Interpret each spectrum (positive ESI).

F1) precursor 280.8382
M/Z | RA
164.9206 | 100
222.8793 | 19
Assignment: Reads as inorganic or metal-containing ion. (p = 0.80). Elutes at 0.7 min.

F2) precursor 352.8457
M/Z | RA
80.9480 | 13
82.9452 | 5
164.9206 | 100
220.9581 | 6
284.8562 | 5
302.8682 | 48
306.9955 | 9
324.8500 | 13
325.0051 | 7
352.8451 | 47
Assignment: Reads as inorganic or metal-containing ion. (p = 0.80). Elutes at 0.8 min.

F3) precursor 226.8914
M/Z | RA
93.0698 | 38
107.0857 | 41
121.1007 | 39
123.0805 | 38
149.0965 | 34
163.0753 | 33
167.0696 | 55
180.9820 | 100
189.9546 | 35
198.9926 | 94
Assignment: No confident match or formula. Elutes at 0.8 min.

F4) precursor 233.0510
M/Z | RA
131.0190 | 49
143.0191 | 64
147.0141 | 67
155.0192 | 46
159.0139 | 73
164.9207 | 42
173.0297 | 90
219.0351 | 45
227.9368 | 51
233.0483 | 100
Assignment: Mass differences fit C2H4O2 to 173.0297. Elutes at 0.8 min.

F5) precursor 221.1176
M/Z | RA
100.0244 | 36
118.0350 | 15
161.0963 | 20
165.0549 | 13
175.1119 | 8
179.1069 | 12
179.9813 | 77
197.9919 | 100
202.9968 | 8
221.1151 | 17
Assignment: Ion formula probably C13H17O3+. Much of the strong signal is not assigned to this ion. Elutes at 0.9 min.

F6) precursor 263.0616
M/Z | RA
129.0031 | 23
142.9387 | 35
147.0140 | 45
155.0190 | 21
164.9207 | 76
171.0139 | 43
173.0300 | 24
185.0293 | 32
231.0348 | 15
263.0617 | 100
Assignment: Mass differences fit CH4O to 231.0348. Elutes at 0.9 min.

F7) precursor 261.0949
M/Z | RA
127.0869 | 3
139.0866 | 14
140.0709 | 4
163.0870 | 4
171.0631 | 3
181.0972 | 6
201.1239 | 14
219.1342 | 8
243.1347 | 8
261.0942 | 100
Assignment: Ion formula probably C9H18NaO7+. Elutes at 0.9 min.

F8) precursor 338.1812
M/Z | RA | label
88.0759 | 30 | C4H10NO+
112.0759 | 21 | C6H10NO+
130.0864 | 23 | C6H12NO2+
144.1020 | 21 | C7H14NO2+
160.0970 | 100 | C7H14NO3+
174.1131 | 39 | C8H16NO3+
306.1543 | 34 | C13H24NO7+ (loss of CH4O)
320.0786 | 21 | 
320.1176 | 29 | 
321.1080 | 21 | 
Assignment: Likely formula C14H27NO8 ([M+H]+, ion C14H28NO8+). (p = 0.85). Elutes at 1.0 min.

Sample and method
Source given for the study: environmental samples
Instrument: Q Exactive
This injection: material: coastal water dissolved organic matter (PPL extract)
Title: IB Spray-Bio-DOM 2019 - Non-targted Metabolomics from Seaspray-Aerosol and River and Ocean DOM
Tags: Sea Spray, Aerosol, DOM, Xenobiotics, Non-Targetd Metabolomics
